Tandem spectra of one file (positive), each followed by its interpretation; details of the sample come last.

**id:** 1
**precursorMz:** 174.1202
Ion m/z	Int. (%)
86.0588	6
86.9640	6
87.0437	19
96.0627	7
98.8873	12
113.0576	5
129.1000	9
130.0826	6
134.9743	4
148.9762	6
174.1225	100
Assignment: No formula scored well. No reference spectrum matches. tR 34 s.

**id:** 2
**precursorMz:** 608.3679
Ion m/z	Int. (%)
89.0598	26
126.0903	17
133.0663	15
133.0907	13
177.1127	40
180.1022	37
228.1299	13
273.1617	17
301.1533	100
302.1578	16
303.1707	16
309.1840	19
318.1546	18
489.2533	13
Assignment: Fragments with one fitting formula: 89.0598 C4H9O2+. Often a marker: 89.0598 (polyethylene glycol unit); isomers are possible. No formula scored well. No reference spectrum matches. tR 252 s.

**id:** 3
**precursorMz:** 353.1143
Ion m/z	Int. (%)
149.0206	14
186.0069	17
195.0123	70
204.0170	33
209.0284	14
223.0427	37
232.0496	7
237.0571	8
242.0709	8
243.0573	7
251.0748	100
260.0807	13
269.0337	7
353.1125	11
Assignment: Reads as calcium adduct ion (CaC16H22N2O3Na+). tR 284 s.

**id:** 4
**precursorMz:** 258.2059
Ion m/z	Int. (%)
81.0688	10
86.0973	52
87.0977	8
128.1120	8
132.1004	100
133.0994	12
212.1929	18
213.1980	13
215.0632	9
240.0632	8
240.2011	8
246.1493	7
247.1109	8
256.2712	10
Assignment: Ion C14H28NO3+, likely [M+H]+ of C14H27NO3; structure open. tR 300 s.

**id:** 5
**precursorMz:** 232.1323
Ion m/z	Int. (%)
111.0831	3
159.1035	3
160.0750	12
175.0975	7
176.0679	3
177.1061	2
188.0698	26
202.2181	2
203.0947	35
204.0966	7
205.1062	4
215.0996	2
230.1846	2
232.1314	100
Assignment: Tentative composition C14H18NO2+. The call may need more than this one scan. tR 301 s.

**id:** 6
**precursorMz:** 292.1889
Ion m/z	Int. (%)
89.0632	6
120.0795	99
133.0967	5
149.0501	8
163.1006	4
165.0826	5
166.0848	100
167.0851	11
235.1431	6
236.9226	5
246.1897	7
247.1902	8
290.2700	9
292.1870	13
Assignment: [M+H]+ of C17H25NO3; best candidate, uncertain: Phe-C8:0, CCCCCCCC(=O)NC(Cc1ccccc1)C(=O)O. This scan alone may not settle the call. tR 305 s.
Peak formulas, by exact mass: 120.0795 C8H10N+; 166.0848 C9H12NO2+; 292.1870 C17H26NO3+ (precursor)
Candidates for C17H25NO3 [M+H]+, with the chance of each: Phe-C8:0, CCCCCCCC(=O)NC(Cc1ccccc1)C(=O)O 0.51; something else 0.49

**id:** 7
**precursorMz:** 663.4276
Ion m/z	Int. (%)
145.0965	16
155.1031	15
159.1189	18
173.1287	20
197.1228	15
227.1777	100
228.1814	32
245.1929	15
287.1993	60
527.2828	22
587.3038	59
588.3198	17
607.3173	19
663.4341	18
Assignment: Fragments with one fitting formula: 145.0965 C6H13N2O2+. No formula scored well. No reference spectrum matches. tR 350 s.

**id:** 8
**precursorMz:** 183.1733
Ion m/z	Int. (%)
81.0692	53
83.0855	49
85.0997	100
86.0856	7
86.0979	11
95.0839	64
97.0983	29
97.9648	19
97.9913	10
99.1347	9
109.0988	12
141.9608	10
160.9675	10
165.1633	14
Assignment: Mass differences fit H2O to 165.1633. Fragments with one fitting formula: 165.1633 C12H21+, 83.0855 C6H11+, 81.0692 C6H9+. No formula scored well. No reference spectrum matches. tR 378 s.

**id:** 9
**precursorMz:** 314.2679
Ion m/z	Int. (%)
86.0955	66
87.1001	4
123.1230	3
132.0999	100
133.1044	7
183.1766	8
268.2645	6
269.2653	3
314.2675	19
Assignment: Tentative composition C18H36NO3+. This scan alone may not settle the call. Some main peaks are unassigned, so the spectrum may be mixed. tR 382 s.

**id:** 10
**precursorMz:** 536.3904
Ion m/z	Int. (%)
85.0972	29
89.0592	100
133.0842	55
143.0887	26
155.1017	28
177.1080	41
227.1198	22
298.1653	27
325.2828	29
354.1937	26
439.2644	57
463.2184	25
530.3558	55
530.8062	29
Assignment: Fragments with one fitting formula: 89.0592 C4H9O2+. Often a marker: 89.0592 (polyethylene glycol unit); isomers are possible. No formula scored well. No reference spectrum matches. tR 405 s.

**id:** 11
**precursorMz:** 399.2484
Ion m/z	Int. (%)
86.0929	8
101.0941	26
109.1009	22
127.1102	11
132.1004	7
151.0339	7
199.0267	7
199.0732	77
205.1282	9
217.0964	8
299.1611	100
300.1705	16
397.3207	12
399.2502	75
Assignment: [M+H]+ of C18H39O7P; best candidate, uncertain: Tri(butoxyethyl)phosphate, CCCCOCCOP(=O)(OCCOCCCC)OCCOCCCC. This scan alone may not settle the call. tR 470 s.
Peak formulas, by exact mass: 109.1009 C8H13+; 127.1102 C8H15O+; 199.0732 C6H16O5P+; 299.1611 C12H28O6P+; 399.2502 C18H40O7P+ (precursor)
Candidates for C18H39O7P [M+H]+, with the chance of each: Tri(butoxyethyl)phosphate, CCCCOCCOP(=O)(OCCOCCCC)OCCOCCCC 0.65; tris[1-(2-methylpropoxy)ethyl] phosphate, CC(C)COC(C)OP(=O)(OC(C)OCC(C)C)OC(C)OCC(C)C 0.05; something else 0.30

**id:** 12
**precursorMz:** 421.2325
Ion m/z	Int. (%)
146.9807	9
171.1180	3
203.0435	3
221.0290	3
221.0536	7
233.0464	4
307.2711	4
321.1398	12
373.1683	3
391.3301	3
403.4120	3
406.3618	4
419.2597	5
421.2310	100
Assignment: The ion is C18H39NaO7P+. tR 470 s.

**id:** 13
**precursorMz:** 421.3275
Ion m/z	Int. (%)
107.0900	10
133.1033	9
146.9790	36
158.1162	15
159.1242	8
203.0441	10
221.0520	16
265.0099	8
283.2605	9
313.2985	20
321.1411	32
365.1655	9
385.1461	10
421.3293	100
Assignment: Tentative composition C24H46NaO4+. Another ion of the same compound would help confirm this. tR 495 s.

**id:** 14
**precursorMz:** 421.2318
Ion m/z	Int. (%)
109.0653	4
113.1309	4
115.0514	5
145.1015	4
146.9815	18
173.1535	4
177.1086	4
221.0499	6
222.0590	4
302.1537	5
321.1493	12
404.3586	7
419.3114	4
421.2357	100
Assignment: Fragments with one fitting formula: 173.1535 C10H21O2+, 145.1015 C11H13+. No formula scored well. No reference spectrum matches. tR 498 s.

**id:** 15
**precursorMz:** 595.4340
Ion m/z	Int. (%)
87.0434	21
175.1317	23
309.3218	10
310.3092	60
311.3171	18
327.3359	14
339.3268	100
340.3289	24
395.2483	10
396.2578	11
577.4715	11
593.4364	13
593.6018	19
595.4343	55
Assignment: Tentative composition C36H60NaO5+. Another ion of the same compound would help confirm this. tR 519 s.

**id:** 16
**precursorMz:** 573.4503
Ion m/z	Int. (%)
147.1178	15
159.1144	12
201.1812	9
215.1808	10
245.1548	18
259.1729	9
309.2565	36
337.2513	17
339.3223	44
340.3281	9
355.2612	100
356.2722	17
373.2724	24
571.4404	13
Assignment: The ion is C36H61O5+. This scan alone may not settle the call. tR 520 s.
Peak formulas, by exact mass: 309.2565 C23H33+; 339.3223 C22H43O2+; 355.2612 C24H35O2+; 373.2724 C24H37O3+

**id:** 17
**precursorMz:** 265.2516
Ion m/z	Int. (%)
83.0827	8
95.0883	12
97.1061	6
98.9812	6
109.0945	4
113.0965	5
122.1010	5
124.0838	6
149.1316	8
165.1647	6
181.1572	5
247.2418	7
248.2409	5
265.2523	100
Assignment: The ion is C18H33O+. tR 523 s.

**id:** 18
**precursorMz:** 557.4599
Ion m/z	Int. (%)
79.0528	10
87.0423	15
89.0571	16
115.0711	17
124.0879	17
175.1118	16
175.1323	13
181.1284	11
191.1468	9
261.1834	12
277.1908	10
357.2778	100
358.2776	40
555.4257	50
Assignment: Tentative composition C36H61O4+. This scan alone may not settle the call. tR 528 s.

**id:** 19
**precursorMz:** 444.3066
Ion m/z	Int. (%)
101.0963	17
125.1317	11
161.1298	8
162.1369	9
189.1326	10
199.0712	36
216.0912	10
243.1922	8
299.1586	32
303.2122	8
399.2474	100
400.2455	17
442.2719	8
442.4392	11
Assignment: Mass differences fit C2H7N to 399.2474. Fragments with one fitting formula: 125.1317 C9H17+, 101.0963 C6H13O+. No formula scored well. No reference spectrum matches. tR 563 s.

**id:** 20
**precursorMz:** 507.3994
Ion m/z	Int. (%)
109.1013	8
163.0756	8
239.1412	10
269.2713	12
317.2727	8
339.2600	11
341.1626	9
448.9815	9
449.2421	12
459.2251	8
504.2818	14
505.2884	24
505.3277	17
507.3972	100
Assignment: Fragments with one fitting formula: 109.1013 C8H13+. No formula scored well. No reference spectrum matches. tR 568 s.

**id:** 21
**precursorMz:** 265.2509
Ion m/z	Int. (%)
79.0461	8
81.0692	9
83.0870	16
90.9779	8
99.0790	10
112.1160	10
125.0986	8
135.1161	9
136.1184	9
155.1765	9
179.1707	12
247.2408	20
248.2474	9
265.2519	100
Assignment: The ion is C18H33O+. This scan alone may not settle the call. tR 581 s.

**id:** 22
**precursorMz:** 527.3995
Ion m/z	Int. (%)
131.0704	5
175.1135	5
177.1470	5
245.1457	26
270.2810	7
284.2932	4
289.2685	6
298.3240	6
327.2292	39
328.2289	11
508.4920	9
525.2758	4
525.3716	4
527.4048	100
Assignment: Fragments with one fitting formula: 131.0704 C6H11O3+. No formula scored well. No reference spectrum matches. tR 584 s.

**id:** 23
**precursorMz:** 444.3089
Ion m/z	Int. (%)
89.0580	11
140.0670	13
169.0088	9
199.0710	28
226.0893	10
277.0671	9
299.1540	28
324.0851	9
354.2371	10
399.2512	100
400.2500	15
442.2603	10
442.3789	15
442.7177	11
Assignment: Mass differences fit C2H7N to 399.2512. No formula scored well. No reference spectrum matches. tR 591 s.

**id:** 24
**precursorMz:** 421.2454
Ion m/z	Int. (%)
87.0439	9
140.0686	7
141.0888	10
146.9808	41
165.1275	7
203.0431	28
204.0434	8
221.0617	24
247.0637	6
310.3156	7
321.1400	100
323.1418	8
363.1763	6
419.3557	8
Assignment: Fragments with one fitting formula: 165.1275 C11H17O+, 87.0439 C4H7O2+. No formula scored well. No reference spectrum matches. tR 594 s.

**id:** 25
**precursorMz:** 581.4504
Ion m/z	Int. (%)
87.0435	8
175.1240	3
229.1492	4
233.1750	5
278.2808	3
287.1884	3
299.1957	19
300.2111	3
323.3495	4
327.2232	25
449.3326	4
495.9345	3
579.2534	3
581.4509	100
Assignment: Tentative composition C36H62NaO4+. This scan alone may not settle the call. tR 615 s.

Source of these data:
Species: Homo sapiens
Mass spectrometer: maXis impact HD
Method: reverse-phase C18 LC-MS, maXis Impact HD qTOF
Material: stool (fecal swab)
Extract: 90% ethanol-water
Title: American Gut Phase 1 - Metabolomics
Tags: human, stool, fecal, metabolome
